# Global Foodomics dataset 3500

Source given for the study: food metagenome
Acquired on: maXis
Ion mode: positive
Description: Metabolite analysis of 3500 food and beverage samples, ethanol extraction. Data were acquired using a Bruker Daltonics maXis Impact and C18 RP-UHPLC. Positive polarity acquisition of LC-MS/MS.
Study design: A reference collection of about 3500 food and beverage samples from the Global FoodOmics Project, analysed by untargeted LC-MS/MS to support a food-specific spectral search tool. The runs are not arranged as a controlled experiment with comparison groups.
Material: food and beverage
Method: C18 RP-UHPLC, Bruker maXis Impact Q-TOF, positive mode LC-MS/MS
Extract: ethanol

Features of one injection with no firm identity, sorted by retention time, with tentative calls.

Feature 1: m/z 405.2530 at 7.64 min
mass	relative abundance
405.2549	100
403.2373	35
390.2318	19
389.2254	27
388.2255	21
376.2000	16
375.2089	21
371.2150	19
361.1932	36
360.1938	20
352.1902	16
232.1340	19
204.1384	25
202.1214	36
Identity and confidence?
Ion formula probably C26H33N2O2+.

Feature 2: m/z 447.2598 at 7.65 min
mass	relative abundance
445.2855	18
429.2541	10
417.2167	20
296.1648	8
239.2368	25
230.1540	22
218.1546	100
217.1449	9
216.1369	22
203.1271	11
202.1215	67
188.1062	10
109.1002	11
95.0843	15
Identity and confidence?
No formula scored well. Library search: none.

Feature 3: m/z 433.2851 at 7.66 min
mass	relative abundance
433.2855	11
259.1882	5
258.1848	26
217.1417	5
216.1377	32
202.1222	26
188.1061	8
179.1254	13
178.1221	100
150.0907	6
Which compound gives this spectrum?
Ion formula probably C28H37N2O2+.
Annotated peaks: 433.2855 C28H37N2O2+ precursor; 258.1848 C17H24NO+; 216.1377 C14H18NO+; 188.1061 C12H14NO+; 178.1221 C11H16NO+; 150.0907 C9H12NO+

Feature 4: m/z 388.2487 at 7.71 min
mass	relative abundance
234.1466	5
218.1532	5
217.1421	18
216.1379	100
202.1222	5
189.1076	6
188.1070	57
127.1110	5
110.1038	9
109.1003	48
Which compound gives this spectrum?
Ion formula probably C23H34NO4+. This ion alone may not settle the call.
Annotated peaks: 234.1466 C14H20NO2+; 218.1532 C14H20NO+; 216.1379 C14H18NO+; 188.1070 C12H14NO+; 127.1110 C8H15O+; 109.1003 C8H13+

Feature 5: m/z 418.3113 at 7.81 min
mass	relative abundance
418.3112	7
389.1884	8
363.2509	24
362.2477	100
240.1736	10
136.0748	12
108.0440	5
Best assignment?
Ion formula probably C29H40NO+.
Annotated peaks: 418.3112 C29H40NO+ precursor; 362.2477 C25H32NO+ (C4H8 lost); 240.1736 C17H22N+; 136.0748 C8H10NO+; 108.0440 C6H6NO+

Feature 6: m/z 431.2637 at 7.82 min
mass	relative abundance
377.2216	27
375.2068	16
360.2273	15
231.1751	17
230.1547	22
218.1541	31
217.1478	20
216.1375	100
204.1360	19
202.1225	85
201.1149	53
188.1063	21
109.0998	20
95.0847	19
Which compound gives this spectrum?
Possibly a dimer of the ion at 216.1375. No formula scored well. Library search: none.

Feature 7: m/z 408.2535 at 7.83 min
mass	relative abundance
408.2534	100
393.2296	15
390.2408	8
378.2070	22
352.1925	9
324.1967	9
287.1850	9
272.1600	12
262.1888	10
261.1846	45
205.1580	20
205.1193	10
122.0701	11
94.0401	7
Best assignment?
Losses from the precursor: H2O to 390.2408, C4H8 to 352.1925. No formula scored well. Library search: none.

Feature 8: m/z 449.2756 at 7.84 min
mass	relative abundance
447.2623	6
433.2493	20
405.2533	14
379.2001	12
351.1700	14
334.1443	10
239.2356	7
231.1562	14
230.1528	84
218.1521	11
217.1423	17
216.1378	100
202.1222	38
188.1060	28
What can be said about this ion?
Ranked ion formulas (unconfirmed): C28H37N2O3+ 0.21. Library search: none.

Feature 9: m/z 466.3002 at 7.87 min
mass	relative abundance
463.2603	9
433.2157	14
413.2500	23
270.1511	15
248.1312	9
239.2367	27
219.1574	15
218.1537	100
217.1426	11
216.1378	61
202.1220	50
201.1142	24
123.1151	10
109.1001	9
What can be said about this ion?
Ranked ion formulas (unconfirmed): C22H44NO9+ 0.44. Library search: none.

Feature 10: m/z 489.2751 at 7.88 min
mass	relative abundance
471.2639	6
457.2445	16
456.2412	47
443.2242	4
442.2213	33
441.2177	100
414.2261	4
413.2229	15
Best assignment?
Ranked ion formulas (unconfirmed): C30H37N2O4+ 0.41. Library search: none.

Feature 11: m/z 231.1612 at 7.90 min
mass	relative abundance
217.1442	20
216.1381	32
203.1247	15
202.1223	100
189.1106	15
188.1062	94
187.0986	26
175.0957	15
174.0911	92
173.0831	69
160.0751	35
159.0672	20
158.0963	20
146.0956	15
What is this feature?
Low-mass fragments fit 158.0963 C11H12N+, 146.0956 C10H12N+. No formula scored well. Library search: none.

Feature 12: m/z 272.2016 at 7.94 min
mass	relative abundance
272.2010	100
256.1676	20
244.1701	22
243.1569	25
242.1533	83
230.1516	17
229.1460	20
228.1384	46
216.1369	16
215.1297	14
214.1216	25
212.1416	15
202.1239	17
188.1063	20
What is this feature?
Ion formula probably C18H26NO+.
Annotated peaks: 272.2010 C18H26NO+ precursor; 256.1676 C17H22NO+ (CH4 lost); 244.1701 C16H22NO+ (C2H4 lost); 242.1533 C16H20NO+ (C2H6 lost); 230.1516 C15H20NO+ (C3H6 lost); 228.1384 C15H18NO+ (C3H8 lost); 216.1369 C14H18NO+ (C4H8 lost); 214.1216 C14H16NO+ (C4H10 lost); 212.1416 C15H18N+ (C3H8O lost); 188.1063 C12H14NO+ (C6H12 lost)

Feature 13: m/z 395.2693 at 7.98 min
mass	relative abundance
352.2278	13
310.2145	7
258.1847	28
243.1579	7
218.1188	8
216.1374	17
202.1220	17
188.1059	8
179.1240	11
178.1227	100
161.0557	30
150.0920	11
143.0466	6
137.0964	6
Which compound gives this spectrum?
Ion formula probably C25H35N2O2+.
Annotated peaks: 352.2278 C23H30NO2+ (C2H5N lost); 310.2145 C21H28NO+ (C4H7NO lost); 258.1847 C17H24NO+; 216.1374 C14H18NO+; 188.1059 C12H14NO+; 178.1227 C11H16NO+; 150.0920 C9H12NO+; 137.0964 C9H13O+

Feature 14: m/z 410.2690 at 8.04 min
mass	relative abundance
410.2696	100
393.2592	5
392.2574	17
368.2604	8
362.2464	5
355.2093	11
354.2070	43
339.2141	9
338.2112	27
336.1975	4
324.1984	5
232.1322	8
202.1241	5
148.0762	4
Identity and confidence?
Ion formula probably C26H36NO3+.
Annotated peaks: 410.2696 C26H36NO3+ precursor; 392.2574 C26H34NO2+ (H2O lost); 362.2464 C25H32NO+ (CH4O2 lost); 354.2070 C22H28NO3+ (C4H8 lost); 338.2112 C22H28NO2+ (C4H8O lost); 232.1322 C14H18NO2+; 148.0762 C9H10NO+

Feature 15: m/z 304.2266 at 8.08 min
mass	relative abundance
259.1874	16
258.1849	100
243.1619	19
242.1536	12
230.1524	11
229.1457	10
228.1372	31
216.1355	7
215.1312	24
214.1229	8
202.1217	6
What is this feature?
Ion formula probably C19H30NO2+.
Annotated peaks: 258.1849 C17H24NO+ (C2H6O lost); 242.1536 C16H20NO+ (C3H10O lost); 230.1524 C15H20NO+ (C4H10O lost)

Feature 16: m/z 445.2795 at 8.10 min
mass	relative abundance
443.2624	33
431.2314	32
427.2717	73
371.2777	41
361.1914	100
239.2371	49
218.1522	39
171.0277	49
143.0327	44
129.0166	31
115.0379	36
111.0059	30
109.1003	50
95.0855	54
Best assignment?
Losses from the precursor: C2H2O3 to 371.2777. Low-mass fragments fit 95.0855 C7H11+. Ranked ion formulas (unconfirmed): C22H42N2O5P+ 0.37; C24H37N4O4+ 0.26. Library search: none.

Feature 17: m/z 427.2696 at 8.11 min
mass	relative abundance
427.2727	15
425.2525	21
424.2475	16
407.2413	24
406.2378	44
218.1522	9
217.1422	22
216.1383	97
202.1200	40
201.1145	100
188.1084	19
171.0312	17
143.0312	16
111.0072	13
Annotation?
Low-mass fragments fit 111.0072 C5H3O3+. No formula scored well. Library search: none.

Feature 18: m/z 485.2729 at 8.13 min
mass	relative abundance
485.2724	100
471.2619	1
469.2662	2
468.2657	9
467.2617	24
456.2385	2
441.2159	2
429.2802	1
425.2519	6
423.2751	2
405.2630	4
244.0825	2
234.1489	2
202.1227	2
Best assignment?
Losses from the precursor: H2O to 467.2617, C2H4O2 to 425.2519. No formula scored well. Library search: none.

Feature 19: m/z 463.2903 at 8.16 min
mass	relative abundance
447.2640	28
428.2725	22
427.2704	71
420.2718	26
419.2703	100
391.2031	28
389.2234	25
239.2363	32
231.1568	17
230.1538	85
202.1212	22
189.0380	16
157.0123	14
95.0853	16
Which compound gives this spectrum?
Losses from the precursor: 2 H2O to 427.2704. Low-mass fragments fit 95.0853 C7H11+. No formula scored well. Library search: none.

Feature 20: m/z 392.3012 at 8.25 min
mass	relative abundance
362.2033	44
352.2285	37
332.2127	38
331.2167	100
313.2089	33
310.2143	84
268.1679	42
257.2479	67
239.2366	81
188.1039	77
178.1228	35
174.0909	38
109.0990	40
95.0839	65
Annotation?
Ion formula probably C20H42NO6+. This ion alone may not settle the call.

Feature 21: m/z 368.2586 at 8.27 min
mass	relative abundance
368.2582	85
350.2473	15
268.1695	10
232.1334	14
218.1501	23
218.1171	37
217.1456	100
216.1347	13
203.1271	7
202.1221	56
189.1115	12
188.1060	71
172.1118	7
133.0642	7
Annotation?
Ion formula probably C24H34NO2+.
Annotated peaks: 368.2582 C24H34NO2+ precursor; 350.2473 C24H32NO+ (H2O lost); 268.1695 C18H22NO+; 232.1334 C14H18NO2+; 218.1171 C13H16NO2+; 188.1060 C12H14NO+; 172.1118 C12H14N+; 133.0642 C9H9O+

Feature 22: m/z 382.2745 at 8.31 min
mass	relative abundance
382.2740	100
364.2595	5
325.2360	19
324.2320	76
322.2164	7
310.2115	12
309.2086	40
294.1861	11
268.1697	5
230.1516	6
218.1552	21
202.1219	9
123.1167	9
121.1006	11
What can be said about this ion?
Ion formula probably C25H36NO2+.
Annotated peaks: 364.2595 C25H34NO+ (H2O lost); 324.2320 C22H30NO+ (C3H6O lost); 322.2164 C22H28NO+ (C3H8O lost); 294.1861 C20H24NO+ (C5H12O lost); 268.1697 C18H22NO+; 230.1516 C15H20NO+; 123.1167 C9H15+; 121.1006 C9H13+

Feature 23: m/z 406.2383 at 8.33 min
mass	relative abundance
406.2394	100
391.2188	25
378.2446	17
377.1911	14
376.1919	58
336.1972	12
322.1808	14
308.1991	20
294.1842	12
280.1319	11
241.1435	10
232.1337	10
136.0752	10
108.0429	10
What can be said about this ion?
Losses from the precursor: CO to 378.2446. Ranked ion formulas (unconfirmed): C23H36NO3S+ 0.21. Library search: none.

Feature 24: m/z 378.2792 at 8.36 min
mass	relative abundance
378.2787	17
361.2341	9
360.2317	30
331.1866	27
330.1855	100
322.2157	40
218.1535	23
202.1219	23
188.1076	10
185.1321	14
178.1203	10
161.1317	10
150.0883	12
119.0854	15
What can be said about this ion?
Losses from the precursor: C4H8 to 322.2157. Low-mass fragments fit 161.1317 C12H17+, 119.0854 C9H11+. No formula scored well. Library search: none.

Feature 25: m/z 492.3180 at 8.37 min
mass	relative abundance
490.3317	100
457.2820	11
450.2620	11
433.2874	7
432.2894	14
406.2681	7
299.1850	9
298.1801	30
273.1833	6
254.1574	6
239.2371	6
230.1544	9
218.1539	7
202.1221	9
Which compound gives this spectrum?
Ion formula probably C28H47NO4P+. This scan alone may not settle the call. Much of the strong signal is not assigned to this ion.

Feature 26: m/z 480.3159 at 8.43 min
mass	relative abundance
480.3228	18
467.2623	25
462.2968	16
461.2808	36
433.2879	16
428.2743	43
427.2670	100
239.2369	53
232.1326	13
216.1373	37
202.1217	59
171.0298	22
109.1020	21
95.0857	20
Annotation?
Low-mass fragments fit 109.1020 C8H13+, 95.0857 C7H11+. No formula scored well. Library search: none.

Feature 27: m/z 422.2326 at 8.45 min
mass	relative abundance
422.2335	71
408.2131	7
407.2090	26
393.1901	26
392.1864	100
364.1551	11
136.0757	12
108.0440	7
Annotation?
Ranked ion formulas (unconfirmed): C26H32NO4+ 0.72. Assuming C26H32NO4+: fragment formulas: 392.1864 C24H26NO4+, 364.1551 C22H22NO4+, 136.0757 C8H10NO+, 108.0440 C6H6NO+. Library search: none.

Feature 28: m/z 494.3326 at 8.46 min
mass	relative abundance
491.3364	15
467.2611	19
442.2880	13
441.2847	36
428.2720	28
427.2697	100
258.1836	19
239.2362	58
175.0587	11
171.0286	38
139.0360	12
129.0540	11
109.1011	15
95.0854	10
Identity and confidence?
Low-mass fragments fit 109.1011 C8H13+, 95.0854 C7H11+. No formula scored well. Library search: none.

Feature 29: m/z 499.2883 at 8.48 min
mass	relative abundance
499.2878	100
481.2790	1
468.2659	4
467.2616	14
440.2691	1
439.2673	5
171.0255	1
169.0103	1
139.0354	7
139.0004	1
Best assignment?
Losses from the precursor: CH4O to 467.2616, C2H4O2 to 439.2673. No formula scored well. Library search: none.
